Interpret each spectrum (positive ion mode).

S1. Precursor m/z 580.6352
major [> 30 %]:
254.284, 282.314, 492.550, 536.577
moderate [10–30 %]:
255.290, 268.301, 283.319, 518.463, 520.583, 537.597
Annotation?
Best ion formula, uncertain: C39H82NO+. The call may need more than this one scan. Eluted at 10.0 min.

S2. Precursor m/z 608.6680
major [> 30 %]:
282.315 [C19H40N+]
moderate [10–30 %]:
283.314, 284.293 [C18H38NO+], 520.580 [C36H74N+ (C5H12O lost)], 521.585, 606.682, 608.670 [precursor]
minor [≤ 10 %]:
255.282, 268.299 [C18H38N+], 286.304
Identity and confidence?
Best ion formula, uncertain: C41H86NO+. This scan alone may not settle the call. Confidence 0.65. Eluted at 12.9 min.

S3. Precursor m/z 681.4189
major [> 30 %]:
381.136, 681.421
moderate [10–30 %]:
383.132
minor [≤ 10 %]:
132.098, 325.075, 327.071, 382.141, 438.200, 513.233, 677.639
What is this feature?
No confident match or formula. Eluted at 12.4 min.

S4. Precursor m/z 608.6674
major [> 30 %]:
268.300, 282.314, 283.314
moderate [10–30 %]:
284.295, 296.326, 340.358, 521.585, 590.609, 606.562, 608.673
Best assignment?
Best ion formula, uncertain: C41H86NO+. This scan alone may not settle the call. Eluted at 10.7 min.

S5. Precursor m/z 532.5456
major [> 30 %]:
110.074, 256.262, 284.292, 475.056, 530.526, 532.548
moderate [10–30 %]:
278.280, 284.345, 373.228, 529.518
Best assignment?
Best ion formula, uncertain: C36H70NO+. Some main peaks are unassigned, so the spectrum may be mixed. Eluted at 12.8 min.

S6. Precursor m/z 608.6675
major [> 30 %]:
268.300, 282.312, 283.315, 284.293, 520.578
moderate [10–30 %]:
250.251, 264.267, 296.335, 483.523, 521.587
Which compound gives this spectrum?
Best ion formula, uncertain: C41H86NO+. This scan alone may not settle the call. Some main peaks are unassigned, so the spectrum may be mixed. Eluted at 11.3 min.

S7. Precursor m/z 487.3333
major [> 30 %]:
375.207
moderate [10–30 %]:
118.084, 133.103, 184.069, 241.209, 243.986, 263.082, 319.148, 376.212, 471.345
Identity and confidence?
Best ion formula, uncertain: C30H48O3P+. This scan alone may not settle the call. Eluted at 9.2 min.

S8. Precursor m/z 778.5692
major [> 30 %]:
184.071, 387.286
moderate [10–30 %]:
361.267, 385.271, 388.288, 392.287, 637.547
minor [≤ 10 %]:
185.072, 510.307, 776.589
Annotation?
Neutral losses: C2H8NO4P to 637.547. Eluted at 10.6 min.

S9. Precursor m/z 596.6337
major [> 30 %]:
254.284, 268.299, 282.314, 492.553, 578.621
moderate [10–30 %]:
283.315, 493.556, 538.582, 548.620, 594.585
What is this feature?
Best ion formula, uncertain: C39H82NO2+. Eluted at 12.6 min.

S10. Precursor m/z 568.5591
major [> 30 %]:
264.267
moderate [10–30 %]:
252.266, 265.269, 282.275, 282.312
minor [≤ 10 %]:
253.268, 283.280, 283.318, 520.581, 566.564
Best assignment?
Tentatively the lipid Cer 36:1;O2 (C36H71NO3, [M+H]+). The selected precursor is its M+2 isotope peak. Confidence 0.50. Eluted at 12.0 min.

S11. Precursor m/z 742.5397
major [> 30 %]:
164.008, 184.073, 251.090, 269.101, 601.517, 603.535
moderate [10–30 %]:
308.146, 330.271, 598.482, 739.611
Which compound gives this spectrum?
Best ion formula, uncertain: C41H77NO8P+. Eluted at 10.1 min.

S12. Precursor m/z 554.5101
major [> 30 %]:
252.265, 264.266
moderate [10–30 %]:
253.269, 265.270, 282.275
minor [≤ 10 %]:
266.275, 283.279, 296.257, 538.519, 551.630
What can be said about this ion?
Ion formula C34H68NO4+; adduct and structure open. This scan alone may not settle the call. Some main peaks are unassigned, so the spectrum may be mixed. Eluted at 10.6 min.

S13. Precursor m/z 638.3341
major [> 30 %]:
215.142 [C15H19O+], 335.176, 509.185 [C25H35O7P2+], 565.246 [C29H43O7P2+ (C4H11N lost)], 621.309 [C33H51O7P2+ (NH3 lost)]
moderate [10–30 %]:
184.067, 271.204 [C19H27O+], 279.113, 510.188, 623.317
Best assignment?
Best ion formula, uncertain: C33H54NO7P2+. Confidence 0.58. Eluted at 8.7 min.
Possible structures for C33H50O7P2 [M+NH4]+ (probability): CC(C)(C)c1ccc(OP2OCC3(CO2)COP(=O)(Oc2ccc(C(C)(C)C)cc2C(C)(C)C)OC3)c(C(C)(C)C)c1, p=11%; other, p=89%

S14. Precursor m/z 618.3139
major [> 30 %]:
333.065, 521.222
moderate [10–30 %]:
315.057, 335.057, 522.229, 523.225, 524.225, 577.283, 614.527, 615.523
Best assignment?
Ranked ion formulas (unconfirmed): C29H48NO13+, score 0.11. Eluted at 10.5 min.

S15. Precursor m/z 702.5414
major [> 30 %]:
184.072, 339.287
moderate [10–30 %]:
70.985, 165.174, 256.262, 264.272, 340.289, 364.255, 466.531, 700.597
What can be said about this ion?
Best ion formula, uncertain: C39H77NO7P+. Eluted at 11.5 min.

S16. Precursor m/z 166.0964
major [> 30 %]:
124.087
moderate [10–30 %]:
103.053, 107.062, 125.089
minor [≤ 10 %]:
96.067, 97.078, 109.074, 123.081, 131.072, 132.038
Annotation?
Ranked ion formulas (unconfirmed): C8H12N3O+, score 0.09. Neutral losses: C2H2O to 124.087. Small ions: 123.081 C8H11O+. Eluted at 11.2 min.

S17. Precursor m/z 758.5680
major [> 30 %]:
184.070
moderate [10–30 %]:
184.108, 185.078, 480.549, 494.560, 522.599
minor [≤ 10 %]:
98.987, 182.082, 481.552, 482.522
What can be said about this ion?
Ion formula C42H81NO8P+; adduct and structure open. Eluted at 12.7 min.

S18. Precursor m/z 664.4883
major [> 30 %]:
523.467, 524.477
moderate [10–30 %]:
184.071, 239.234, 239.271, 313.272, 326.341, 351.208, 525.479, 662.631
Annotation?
Best ion formula, uncertain: C35H71NO8P+. Eluted at 9.2 min.

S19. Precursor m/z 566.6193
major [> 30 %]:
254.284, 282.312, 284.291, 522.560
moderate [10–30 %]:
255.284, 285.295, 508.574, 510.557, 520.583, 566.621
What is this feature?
Neutral losses: C4H8 to 510.557. Eluted at 10.7 min.

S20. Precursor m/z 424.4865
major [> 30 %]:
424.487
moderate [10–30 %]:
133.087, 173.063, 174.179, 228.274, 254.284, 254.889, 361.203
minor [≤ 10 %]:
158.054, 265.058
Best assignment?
Best ion formula, uncertain: C29H62N+. This scan alone may not settle the call. Eluted at 9.7 min.

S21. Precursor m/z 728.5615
major [> 30 %]:
339.287 [C21H39O3+]
moderate [10–30 %]:
184.074, 340.291, 341.292, 390.277, 587.543, 666.493 [C39H71O6P+•]
minor [≤ 10 %]:
308.304, 362.286 [C26H36N+], 542.487
Best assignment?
Best ion formula, uncertain: C41H79NO7P+. Confidence 0.89. Eluted at 10.5 min.

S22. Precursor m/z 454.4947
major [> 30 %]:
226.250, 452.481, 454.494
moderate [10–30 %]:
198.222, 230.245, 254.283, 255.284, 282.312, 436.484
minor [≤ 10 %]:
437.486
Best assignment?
Best ion formula, uncertain: C30H64NO+. This scan alone may not settle the call. Eluted at 12.0 min.

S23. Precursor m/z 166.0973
major [> 30 %]:
124.087 [C6H10N3+ (C2H2O lost)]
moderate [10–30 %]:
103.059, 107.062, 109.077 [C6H9N2+ (C2H3NO lost)], 123.087
minor [≤ 10 %]:
96.065, 102.048, 108.066, 121.078, 125.092
Which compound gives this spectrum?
C8H12N3O+; most likely C8H11N3O as [M+H]+. No structure assigned. This scan alone may not settle the call. Confidence 0.86. Eluted at 12.8 min.

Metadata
Study organism: Pseudomonas aeruginosa group
Instrument: maXis
Material: sputum culture in artificial CF medium
Setting: pH 85
Data set: WinCF pH Experiments
